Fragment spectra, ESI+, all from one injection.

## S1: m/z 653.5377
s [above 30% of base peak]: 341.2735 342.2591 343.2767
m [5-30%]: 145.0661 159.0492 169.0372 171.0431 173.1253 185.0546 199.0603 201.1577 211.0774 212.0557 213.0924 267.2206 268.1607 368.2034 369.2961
Ion formula probably C43H71O4+. What was isolated is the M+2 isotope of that ion. RT = 55.6 min

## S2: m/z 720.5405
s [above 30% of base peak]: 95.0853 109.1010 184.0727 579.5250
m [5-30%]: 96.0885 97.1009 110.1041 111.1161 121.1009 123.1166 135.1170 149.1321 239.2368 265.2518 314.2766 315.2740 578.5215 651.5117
Mass differences fit C2H8NO4P to 579.5250. By mass alone: 149.1321 C11H17+, 135.1170 C10H15+, 123.1166 C9H15+, 121.1009 C9H13+, 111.1161 C8H15+, 109.1010 C8H13+, 97.1009 C7H13+, 95.0853 C7H11+. RT = 55.4 min

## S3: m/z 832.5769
s [above 30% of base peak]: 146.9816 [C2H5NaO4P+] 649.5159
m [5-30%]: 341.3044 [C21H41O3+] 489.2371 [C25H39NaO6P+] 627.5342 773.5072 [C43H75NaO8P+ (loss of C3H9N)]
A weak lead: PC 38:4, C46H84NO8P, [M+Na]+. (p = 0.50). RT = 55.1 min

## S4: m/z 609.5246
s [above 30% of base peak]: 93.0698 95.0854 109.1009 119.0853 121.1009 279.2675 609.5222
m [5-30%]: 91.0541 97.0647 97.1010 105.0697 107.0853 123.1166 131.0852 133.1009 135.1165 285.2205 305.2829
By mass alone: 135.1165 C10H15+, 133.1009 C10H13+, 131.0852 C10H11+, 123.1166 C9H15+, 121.1009 C9H13+, 119.0853 C9H11+, 109.1009 C8H13+, 107.0853 C8H11+, 105.0697 C8H9+, 97.1010 C7H13+, 97.0647 C6H9O+, 95.0854 C7H11+, 93.0698 C7H9+, 91.0541 C7H7+. RT = 54.9 min

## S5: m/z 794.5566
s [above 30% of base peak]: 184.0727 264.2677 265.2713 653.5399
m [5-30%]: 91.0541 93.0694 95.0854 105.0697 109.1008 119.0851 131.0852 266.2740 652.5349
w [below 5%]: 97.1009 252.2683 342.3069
Ion formula probably C45H79NO8P+. What was isolated is the M+2 isotope of that ion. (p = 0.50). RT = 55.3 min

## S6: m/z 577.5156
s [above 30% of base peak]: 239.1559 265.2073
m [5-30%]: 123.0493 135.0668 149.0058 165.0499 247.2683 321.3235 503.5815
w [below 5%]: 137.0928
Composition C37H69O4+; not identified further. This scan alone may not settle the call. RT = 55.3 min

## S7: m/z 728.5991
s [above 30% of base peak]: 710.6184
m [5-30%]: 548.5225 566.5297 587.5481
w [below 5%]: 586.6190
Composition C42H82NO8+; not identified further. This scan alone may not settle the call. Much of the strong signal is not assigned to this ion. RT = 55.3 min

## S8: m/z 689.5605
s [above 30% of base peak]: 264.2681 [C18H34N+] 308.2943 [C20H38NO+] 530.5289 [C36H68NO+ (loss of C2H10NO5P)] 548.5394 [C36H70NO2+ (loss of C2H8NO4P)]
m [5-30%]: 121.1010 [C9H13+] 135.1166 [C10H15+]
w [below 5%]: 95.0855 [C7H11+]
A weak lead: PE-Cer 36:1;O2, C38H77N2O6P, [M+H]+. (p = 0.56). RT = 55.0 min

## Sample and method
Species: Mus musculus
MS platform: LTQ Orbitrap Velos
Study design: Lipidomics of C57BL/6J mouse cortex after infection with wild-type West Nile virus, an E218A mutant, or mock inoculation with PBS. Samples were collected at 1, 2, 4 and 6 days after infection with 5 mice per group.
Time: 6 days
Strain: C57BL/6J
Extract: MPLEx chloroform/methanol, lipid phase
Method: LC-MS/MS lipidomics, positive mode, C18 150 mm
Treatment: wild-type West Nile virus
Material: brain cortex
Project: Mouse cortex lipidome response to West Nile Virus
